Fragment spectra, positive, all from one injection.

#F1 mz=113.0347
strong (>30%): 70.029 [C3H4NO+ (loss of HNCO)] 113.035 [C4H5N2O2+ precursor]
medium (5-30%): 96.008 [C4H2NO2+ (loss of NH3)]
weak (<5%): 95.024 [C4H3N2O+ (loss of H2O)] 96.064
Call: [M+H]+ of C4H4N2O2, probably Uracil, O=c1cc[nH]c(=O)[nH]1. Class: Diazines. Estimated probability 0.80. tR 0.3 min.
Structure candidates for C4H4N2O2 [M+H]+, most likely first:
  Uracil, O=c1cc[nH]c(=O)[nH]1: 80%
  other: 20%

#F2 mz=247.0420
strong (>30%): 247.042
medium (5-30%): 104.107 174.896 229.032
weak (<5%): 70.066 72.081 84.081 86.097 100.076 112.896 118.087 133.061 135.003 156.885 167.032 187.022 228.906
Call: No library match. No confident formula. Precursor loses H2O to 229.032. tR 0.3 min.

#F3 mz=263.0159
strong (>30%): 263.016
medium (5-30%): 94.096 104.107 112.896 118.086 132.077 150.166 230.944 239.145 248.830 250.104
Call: Likely inorganic or metal-containing ion. A better scan would help confirm this. Estimated probability 0.78. tR 0.3 min.

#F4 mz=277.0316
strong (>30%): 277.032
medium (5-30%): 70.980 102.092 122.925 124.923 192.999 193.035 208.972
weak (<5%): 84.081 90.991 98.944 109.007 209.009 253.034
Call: Likely inorganic or metal-containing ion. A better scan would help confirm this. Estimated probability 0.78. tR 0.3 min.

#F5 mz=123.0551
strong (>30%): 123.055 [C6H7N2O+ precursor]
medium (5-30%): 79.055 80.050 [C5H6N+ (loss of HNCO)] 81.070 95.050 96.045 [C5H6NO+ (loss of HCN)]
weak (<5%): 53.039 [C4H5+ (loss of C2H2N2O)] 67.055 [C5H7+ (loss of CN2O)] 78.034 [C5H4N+ (loss of CH3NO)] 95.086 105.034 105.045 106.029 [C6H4NO+ (loss of NH3)]
Call: Tentatively Nicotinamide, NC(=O)c1cccnc1 (C6H6N2O, [M+H]+). Class: Pyridines and derivatives. Estimated probability 0.61. tR 0.0 min.
Structure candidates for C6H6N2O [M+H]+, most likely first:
  Nicotinamide, NC(=O)c1cccnc1: 61%
  other: 39%

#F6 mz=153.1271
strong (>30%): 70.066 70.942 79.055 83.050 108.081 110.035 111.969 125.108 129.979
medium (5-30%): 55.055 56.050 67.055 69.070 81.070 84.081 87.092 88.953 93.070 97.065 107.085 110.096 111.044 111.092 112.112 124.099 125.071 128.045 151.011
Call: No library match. No confident formula. Precursor loses C2H6O to 107.085, C4H8 to 97.065. Low-mass fragments fit 125.108 C7H13N2+, 112.112 C7H14N+, 111.092 C6H11N2+, 110.096 C7H12N+, 108.081 C7H10N+, 107.085 C8H11+, 93.070 C7H9+, 87.092 C4H11N2+, 84.081 C5H10N+, 83.050 C5H7O+, 81.070 C6H9+, 79.055 C6H7+, 69.070 C5H9+, 67.055 C5H7+, 55.055 C4H7+. Often a marker: 84.081 (lysine or pipecolate immonium); isomers are possible. tR 0.2 min.

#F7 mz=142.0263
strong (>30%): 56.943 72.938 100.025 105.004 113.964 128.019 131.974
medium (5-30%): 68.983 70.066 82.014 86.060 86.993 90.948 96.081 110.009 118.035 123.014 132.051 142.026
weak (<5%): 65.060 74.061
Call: Likely inorganic or metal-containing ion. A better scan would help confirm this. Estimated probability 0.78. tR 0.3 min.

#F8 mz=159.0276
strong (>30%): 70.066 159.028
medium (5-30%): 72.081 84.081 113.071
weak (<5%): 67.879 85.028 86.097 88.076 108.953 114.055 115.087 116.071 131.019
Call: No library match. No confident formula. tR 0.3 min.

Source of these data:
Organism or sample type: Golden Syrian hamster
MS platform: Q Exactive Plus
Treatment: antibiotics
Health: infected with Leishmania donovani
Material: spleen
Method: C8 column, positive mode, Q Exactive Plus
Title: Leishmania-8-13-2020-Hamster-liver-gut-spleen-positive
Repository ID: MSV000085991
